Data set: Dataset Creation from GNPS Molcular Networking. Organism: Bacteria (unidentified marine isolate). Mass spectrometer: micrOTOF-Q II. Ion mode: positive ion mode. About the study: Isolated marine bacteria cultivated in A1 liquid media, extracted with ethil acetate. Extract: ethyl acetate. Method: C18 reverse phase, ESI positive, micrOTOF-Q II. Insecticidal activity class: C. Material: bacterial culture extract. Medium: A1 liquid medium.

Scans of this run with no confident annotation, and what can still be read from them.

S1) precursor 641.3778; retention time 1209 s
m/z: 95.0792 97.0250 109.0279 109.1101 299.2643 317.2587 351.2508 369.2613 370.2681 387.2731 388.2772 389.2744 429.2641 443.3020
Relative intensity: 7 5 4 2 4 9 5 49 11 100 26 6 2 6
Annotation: Tentative composition C30H57O14+.
Peak formulas, by exact mass: 443.3020 C24H43O7+ (loss of C6H14O7); 387.2731 C21H39O6+; 369.2613 C21H37O5+; 351.2508 C21H35O4+

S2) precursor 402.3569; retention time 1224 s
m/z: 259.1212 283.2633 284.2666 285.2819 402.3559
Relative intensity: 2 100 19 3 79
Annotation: Tentatively 2-hexadecanoyloxyethyl-bis(2-hydroxyethyl)-methylazanium, CCCCCCCCCCCCCCCC(=O)OCC[N+](C)(CCO)CCO or a related isomer (C23H48NO4, [M]+). Estimated probability 0.69.
Peak formulas, by exact mass: 402.3559 precursor; 283.2633 C18H35O2+ (loss of C5H13NO2)
Chance of each structure: 2-hexadecanoyloxyethyl-bis(2-hydroxyethyl)-methylazanium, CCCCCCCCCCCCCCCC(=O)OCC[N+](C)(CCO)CCO as [M]+ 0.69; 2-[2-[2-(methylamino)ethoxy]ethoxy]ethyl hexadecanoate, CCCCCCCCCCCCCCCC(=O)OCCOCCOCCNC as [M+H]+ 0.05; not listed 0.26

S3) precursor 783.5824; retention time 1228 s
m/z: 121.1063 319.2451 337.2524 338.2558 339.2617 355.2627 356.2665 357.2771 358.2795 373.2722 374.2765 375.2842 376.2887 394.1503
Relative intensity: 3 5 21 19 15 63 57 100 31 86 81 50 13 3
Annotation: Tentatively CC(CCC(=O)O)C1CCC2C3C(O)CC4CC(OC(=O)CCC(C)C5CCC6C7C(O)CC8CC(O)CCC8(C)C7CC(O)C56C)CCC4(C)C3CCC12C or a related isomer (C48H78O8, [M+H]+). Estimated probability 0.51.
Peak formulas, by exact mass: 375.2842 C24H39O3+; 373.2722 C24H37O3+; 357.2771 C24H37O2+; 355.2627 C24H35O2+; 337.2524 C24H33O+; 319.2451 C17H35O5+
Chance of each structure for C48H78O8 [M+H]+: CC(CCC(=O)O)C1CCC2C3C(O)CC4CC(OC(=O)CCC(C)C5CCC6C7C(O)CC8CC(O)CCC8(C)C7CC(O)C56C)CCC4(C)C3CCC12C 0.34; CC(CCC(=O)OC1CCC2(C)C(C1)CC(O)C1C2CC(O)C2(C)C(C(C)CCC(=O)O)CCC12)C1CCC2C3CCC4CC(O)CCC4(C)C3CC(O)C12C 0.10; CC(CCC(=O)OC1CCC2(C)C(C1)CC(O)C1C2CC(O)C2(C)C(C(C)CCC(=O)O)CCC12)C1CCC2C3C(O)CC4CC(O)CCC4(C)C3CCC12C 0.07; not listed 0.49

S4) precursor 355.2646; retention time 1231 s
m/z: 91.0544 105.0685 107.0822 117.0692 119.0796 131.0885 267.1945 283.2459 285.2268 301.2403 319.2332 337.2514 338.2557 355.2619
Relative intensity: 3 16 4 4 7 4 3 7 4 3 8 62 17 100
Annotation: Tentative composition C24H35O2+. Possibly formed in the source. Estimated probability 0.61.
Peak formulas, by exact mass: 355.2619 precursor; 337.2514 C24H33O+ (loss of H2O); 117.0692 C9H9+; 105.0685 C8H9+; 91.0544 C7H7+

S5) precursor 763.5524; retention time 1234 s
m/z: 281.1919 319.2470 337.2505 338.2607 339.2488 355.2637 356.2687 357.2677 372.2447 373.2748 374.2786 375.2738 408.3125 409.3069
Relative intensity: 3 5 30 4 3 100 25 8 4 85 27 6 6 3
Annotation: Tentative composition C48H75O7+. This ion alone may not settle the call. Estimated probability 0.58.
Peak formulas, by exact mass: 375.2738 C20H39O6+; 373.2748 C24H37O3+; 355.2637 C24H35O2+; 337.2505 C24H33O+; 319.2470 C17H35O5+

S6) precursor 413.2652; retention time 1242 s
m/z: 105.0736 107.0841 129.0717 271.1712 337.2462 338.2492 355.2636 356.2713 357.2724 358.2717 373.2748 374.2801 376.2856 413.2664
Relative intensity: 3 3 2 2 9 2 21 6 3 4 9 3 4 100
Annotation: Tentative composition C24H38NaO4+. Class: Steroids and steroid derivatives. Estimated probability 0.69.
Peak formulas, by exact mass: 413.2664 precursor; 373.2748 C24H37O3+ (loss of HNaO); 355.2636 C24H35O2+ (loss of H3NaO2); 337.2462 C22H34NaO+ (loss of C2H4O3); 271.1712 C18H23O2+ (loss of C6H15NaO2)
Chance of each structure for C24H38O4 [M+Na]+: 3a,7k-chenodeoxy-cholic-acid, CC(CCC(=O)O)C1CCC2C3C(=O)CC4CC(O)CCC4(C)C3CCC12C 0.30; 12-Ketolithocholic acid, CC(CCC(=O)O)C1CCC2C3CCC4CC(O)CCC4(C)C3CC(=O)C12C 0.06; not listed 0.64

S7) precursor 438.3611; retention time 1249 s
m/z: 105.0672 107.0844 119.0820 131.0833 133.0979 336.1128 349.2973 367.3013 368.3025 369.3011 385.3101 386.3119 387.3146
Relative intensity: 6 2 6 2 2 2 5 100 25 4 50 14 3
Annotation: Ion C26H48NO4+, likely [M+NH4]+ of C26H44O4; structure open. Class: Steroids and steroid derivatives. Estimated probability 0.89.
Peak formulas, by exact mass: 385.3101 C26H41O2+ (loss of 2 H2O + NH3); 367.3013 C26H39O+ (loss of H9NO3)
Chance of each structure for C26H44O4 [M+NH4]+: CCC(=O)CCC(C)C1CCC2C3C(O)CC4CC(O)CCC4(C)C3CC(O)C12C 0.18; CC(CCCC(C)(C)O)C1CCC2C(=CC=C3CC(O)C(O)C(O)C3)CCCC21C 0.03; not listed 0.79

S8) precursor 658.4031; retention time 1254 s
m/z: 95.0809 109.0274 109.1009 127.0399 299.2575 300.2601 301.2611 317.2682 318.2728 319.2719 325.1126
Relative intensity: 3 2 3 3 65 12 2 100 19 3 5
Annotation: Tentative composition C30H60NO14+.
Peak formulas, by exact mass: 325.1126 C12H21O10+; 317.2682 C18H37O4+; 299.2575 C18H35O3+

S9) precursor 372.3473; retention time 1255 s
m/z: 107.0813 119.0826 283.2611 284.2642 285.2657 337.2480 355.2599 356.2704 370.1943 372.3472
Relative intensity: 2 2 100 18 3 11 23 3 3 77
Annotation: Tentatively 2-hexadecanoyloxyethyl-(2-hydroxyethyl)-dimethylazanium, CCCCCCCCCCCCCCCC(=O)OCC[N+](C)(C)CCO or a related isomer (C22H46NO3, [M]+). Estimated probability 0.58.
Peak formulas, by exact mass: 372.3472 precursor; 283.2611 C18H35O2+ (loss of C4H11NO)
Chance of each structure for C22H46NO3 [M]+: 2-hexadecanoyloxyethyl-(2-hydroxyethyl)-dimethylazanium, CCCCCCCCCCCCCCCC(=O)OCC[N+](C)(C)CCO 0.58; not listed 0.42

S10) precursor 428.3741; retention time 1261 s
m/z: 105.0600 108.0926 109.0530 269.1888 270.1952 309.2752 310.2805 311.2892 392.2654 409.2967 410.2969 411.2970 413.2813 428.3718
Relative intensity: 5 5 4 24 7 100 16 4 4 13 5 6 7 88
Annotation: Tentative composition C25H50NO4+. Estimated probability 0.62.
Peak formulas, by exact mass: 428.3718 precursor; 309.2752 C20H37O2+ (loss of C5H13NO2)

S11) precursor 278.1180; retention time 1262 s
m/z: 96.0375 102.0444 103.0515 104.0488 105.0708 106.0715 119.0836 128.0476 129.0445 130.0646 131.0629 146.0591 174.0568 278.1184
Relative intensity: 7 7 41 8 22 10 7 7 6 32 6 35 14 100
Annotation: Tentative composition C18H16NO2+. Estimated probability 0.53.
Peak formulas, by exact mass: 278.1184 precursor; 146.0591 C9H8NO+ (loss of C9H8O); 130.0646 C9H8N+ (loss of C9H8O2); 128.0476 C9H6N+ (loss of C9H10O2); 119.0836 C9H11+ (loss of C9H5NO2); 105.0708 C8H9+ (loss of C10H7NO2); 104.0488 C7H6N+ (loss of C11H10O2)

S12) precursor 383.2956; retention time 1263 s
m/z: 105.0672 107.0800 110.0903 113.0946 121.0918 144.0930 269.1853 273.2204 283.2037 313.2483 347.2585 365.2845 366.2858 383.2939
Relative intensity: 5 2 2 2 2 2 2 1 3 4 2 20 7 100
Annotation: Tentative composition C26H39O2+. Estimated probability 0.82.
Peak formulas, by exact mass: 383.2939 precursor; 365.2845 C26H37O+ (loss of H2O); 313.2483 C22H33O+ (loss of C4H6O); 283.2037 C20H27O+ (loss of C6H12O); 273.2204 C19H29O+ (loss of C7H10O); 113.0946 C7H13O+

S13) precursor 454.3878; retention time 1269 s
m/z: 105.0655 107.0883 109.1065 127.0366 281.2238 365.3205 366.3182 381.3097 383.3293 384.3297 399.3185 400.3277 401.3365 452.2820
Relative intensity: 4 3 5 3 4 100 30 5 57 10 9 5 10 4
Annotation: Tentative composition C27H52NO4+. Estimated probability 0.68.
Peak formulas, by exact mass: 401.3365 C27H45O2+ (loss of 2 H2O + NH3); 383.3293 C27H43O+ (loss of H9NO3); 366.3182 C26H40N+ (loss of CH12O4); 365.3205 C27H41+ (loss of H11NO4)

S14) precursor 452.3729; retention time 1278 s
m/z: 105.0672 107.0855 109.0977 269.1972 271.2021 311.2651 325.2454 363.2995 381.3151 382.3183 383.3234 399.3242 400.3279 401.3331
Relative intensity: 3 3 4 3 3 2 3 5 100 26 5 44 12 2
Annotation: Tentative composition C27H50NO4+. Estimated probability 0.66.
Peak formulas, by exact mass: 399.3242 C27H43O2+ (loss of 2 H2O + NH3); 381.3151 C27H41O+ (loss of H9NO3); 363.2995 C27H39+ (loss of H11NO4)
Chance of each structure for C27H46O4 [M+NH4]+: 7alpha,12alpha,24-trihydroxy-5beta-cholestan-3-one, CC(C)C(O)CCC(C)C1CCC2C3C(O)CC4CC(=O)CCC4(C)C3CC(O)C12C 0.04; 5alpha-Cholest-25-ene-3alpha,7alpha,12alpha,26-tetrol, CC(=CO)CCCC(C)C1CCC2C3C(O)CC4CC(O)CCC4(C)C3CC(O)C12C 0.04; 3alpha,12alpha,25-Trihydroxy-5beta-cholestan-7-one, CC(CCCC(C)(C)O)C1CCC2C3C(=O)CC4CC(O)CCC4(C)C3CC(O)C12C 0.03; not listed 0.89

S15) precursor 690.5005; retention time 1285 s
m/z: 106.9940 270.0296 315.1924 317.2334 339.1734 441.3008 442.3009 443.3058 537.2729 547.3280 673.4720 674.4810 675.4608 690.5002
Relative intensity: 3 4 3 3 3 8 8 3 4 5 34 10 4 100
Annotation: Mass differences fit NH3 to 673.4720. Candidate ion formulas, none certain: C46H64N3O2+ (80% of fragment height).

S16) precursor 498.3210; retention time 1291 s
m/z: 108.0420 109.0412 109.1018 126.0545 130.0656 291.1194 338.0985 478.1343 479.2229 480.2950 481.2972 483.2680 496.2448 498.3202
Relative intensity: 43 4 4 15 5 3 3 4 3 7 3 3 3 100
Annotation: By mass alone: 109.1018 C8H13+. Candidate ion formulas, none certain: C30H44NO5+ (57% of fragment height).

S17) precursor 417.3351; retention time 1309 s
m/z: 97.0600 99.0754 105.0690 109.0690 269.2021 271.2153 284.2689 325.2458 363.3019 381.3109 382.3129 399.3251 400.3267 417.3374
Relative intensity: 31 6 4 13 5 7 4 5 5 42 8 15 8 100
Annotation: Ion C27H45O3+, likely [M+H]+ of C27H44O3; structure open.

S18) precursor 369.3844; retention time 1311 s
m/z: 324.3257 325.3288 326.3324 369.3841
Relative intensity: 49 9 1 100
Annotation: Likely Stearamidopropyl dimethylamine, CCCCCCCCCCCCCCCCCC(=O)NCCCN(C)C or a close isomer (C23H48N2O, [M+H]+). Estimated probability 0.80.
Peak formulas, by exact mass: 369.3841 precursor; 324.3257 C21H42NO+ (loss of C2H7N)
Chance of each structure for C23H48N2O [M+H]+: Stearamidopropyl dimethylamine, CCCCCCCCCCCCCCCCCC(=O)NCCCN(C)C 0.80; not listed 0.20

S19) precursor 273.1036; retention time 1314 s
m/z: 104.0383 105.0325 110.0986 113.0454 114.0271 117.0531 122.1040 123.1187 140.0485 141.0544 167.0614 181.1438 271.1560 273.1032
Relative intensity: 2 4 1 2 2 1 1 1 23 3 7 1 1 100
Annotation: Ion C18H13N2O+, likely [M+H]+ of C18H12N2O; structure open. This scan alone may not settle the call. Estimated probability 0.71.
Peak formulas, by exact mass: 273.1032 precursor; 167.0614 C11H7N2+ (loss of C7H6O); 140.0485 C10H6N+ (loss of C8H7NO); 105.0325 C7H5O+ (loss of C11H8N2)
Chance of each structure for C18H12N2O [M+H]+: phenyl(9H-pyrido[3,4-b]indol-1-yl)methanone, O=C(c1ccccc1)c1nccc2c1[nH]c1ccccc12 0.24; not listed 0.76

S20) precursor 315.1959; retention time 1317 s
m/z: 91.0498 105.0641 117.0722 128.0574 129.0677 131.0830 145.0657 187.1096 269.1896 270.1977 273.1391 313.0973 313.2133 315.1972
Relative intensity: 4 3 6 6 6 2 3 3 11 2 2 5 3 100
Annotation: Ion C20H27O3+, likely [M+H]+ of C20H26O3; structure open.

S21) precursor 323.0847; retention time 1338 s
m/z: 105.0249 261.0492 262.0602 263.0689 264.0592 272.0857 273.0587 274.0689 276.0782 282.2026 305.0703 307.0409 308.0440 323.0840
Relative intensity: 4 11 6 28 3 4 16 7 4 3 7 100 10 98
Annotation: The ion is C18H15N2O2S+. This scan alone may not settle the call. Some main peaks are unassigned, so the spectrum may be mixed.

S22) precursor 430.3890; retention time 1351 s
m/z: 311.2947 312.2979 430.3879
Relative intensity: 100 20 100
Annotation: Tentatively bis(2-hydroxyethyl)-methyl-(2-octadecanoyloxyethyl)azanium, CCCCCCCCCCCCCCCCCC(=O)OCC[N+](C)(CCO)CCO or a related isomer (C25H52NO4, [M]+). Estimated probability 0.62.
Peak formulas, by exact mass: 430.3879 precursor; 311.2947 C20H39O2+ (loss of C5H13NO2)
Chance of each structure: bis(2-hydroxyethyl)-methyl-(2-octadecanoyloxyethyl)azanium, CCCCCCCCCCCCCCCCCC(=O)OCC[N+](C)(CCO)CCO as [M]+ 0.62; 2-(2-prop-2-enoxyethoxy)ethyl octadecanoate, C=CCOCCOCCOC(=O)CCCCCCCCCCCCCCCCC as [M+NH4]+ 0.04; 2-[2-[2-(methylamino)ethoxy]ethoxy]ethyl octadecanoate, CCCCCCCCCCCCCCCCCC(=O)OCCOCCOCCNC as [M+H]+ 0.03; not listed 0.31

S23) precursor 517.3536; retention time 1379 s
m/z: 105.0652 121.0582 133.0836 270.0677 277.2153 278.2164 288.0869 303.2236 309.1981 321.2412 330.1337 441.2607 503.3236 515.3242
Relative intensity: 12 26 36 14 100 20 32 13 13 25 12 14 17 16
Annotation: Unassigned.

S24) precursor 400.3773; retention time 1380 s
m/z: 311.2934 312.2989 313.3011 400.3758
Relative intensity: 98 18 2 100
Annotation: Tentatively 2-hydroxyethyl-dimethyl-(2-octadecanoyloxyethyl)azanium, CCCCCCCCCCCCCCCCCC(=O)OCC[N+](C)(C)CCO or a related isomer (C24H50NO3, [M]+). Estimated probability 0.59.
Peak formulas, by exact mass: 400.3758 precursor; 311.2934 C20H39O2+ (loss of C4H11NO)
Chance of each structure for C24H50NO3 [M]+: 2-hydroxyethyl-dimethyl-(2-octadecanoyloxyethyl)azanium, CCCCCCCCCCCCCCCCCC(=O)OCC[N+](C)(C)CCO 0.59; not listed 0.41

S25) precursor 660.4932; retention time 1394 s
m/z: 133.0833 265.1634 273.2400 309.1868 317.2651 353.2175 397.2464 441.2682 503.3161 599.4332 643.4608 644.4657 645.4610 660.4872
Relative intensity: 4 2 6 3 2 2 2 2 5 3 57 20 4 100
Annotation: Tentatively CCCCCCCCCCOCCOCCOCCOCCOCCOCCOCCOCCOCCOCCOCCO or a related isomer (C32H66O12, [M+NH4]+). Class: Organooxygen compounds. Estimated probability 0.56.
Peak formulas, by exact mass: 660.4872 precursor; 643.4608 C32H67O12+ (loss of NH3); 599.4332 C30H63O11+ (loss of C2H7NO); 273.2400 C16H33O3+
Chance of each structure for C32H66O12 [M+NH4]+: CCCCCCCCCCOCCOCCOCCOCCOCCOCCOCCOCCOCCOCCOCCO 0.56; not listed 0.44

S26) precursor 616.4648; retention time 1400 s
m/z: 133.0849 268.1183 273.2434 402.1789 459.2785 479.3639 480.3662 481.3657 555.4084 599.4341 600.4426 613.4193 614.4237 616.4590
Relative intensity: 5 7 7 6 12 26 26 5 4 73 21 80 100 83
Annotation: The ion is C30H66NO11+. This scan alone may not settle the call.

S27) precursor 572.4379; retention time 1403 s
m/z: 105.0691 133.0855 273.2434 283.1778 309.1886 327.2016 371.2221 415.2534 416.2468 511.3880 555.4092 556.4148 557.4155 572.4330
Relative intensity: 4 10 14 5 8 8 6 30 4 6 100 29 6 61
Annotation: Ion C28H62NO10+, likely [M+NH4]+ of C28H58O10; structure open. Estimated probability 0.85.
Peak formulas, by exact mass: 572.4330 precursor; 555.4092 C28H59O10+ (loss of NH3); 416.2468 C17H38NO10+ (loss of C11H24); 415.2534 C18H39O10+ (loss of C10H23N); 371.2221 C16H35O9+; 327.2016 C14H31O8+; 309.1886 C14H29O7+; 133.0855 C6H13O3+; 105.0691 C8H9+
Chance of each structure for C28H58O10 [M+NH4]+: CCCCCCCCCCOCCOCCOCCOCCOCCOCCOCCOCCOCCO 0.49; CC(C)CCCCCCCOCCOCCOCCOCCOCCOCCOCCOCCOCCO 0.04; not listed 0.47

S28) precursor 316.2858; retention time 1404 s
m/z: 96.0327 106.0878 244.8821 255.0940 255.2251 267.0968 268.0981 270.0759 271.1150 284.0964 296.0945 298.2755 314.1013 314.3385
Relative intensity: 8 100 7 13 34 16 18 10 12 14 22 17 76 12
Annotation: Mass differences fit H2O to 298.2755.

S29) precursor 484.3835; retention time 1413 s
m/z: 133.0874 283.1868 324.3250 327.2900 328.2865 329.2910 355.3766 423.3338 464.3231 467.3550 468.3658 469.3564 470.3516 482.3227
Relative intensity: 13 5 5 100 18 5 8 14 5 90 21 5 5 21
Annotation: The ion is C24H54NO8+. This scan alone may not settle the call.
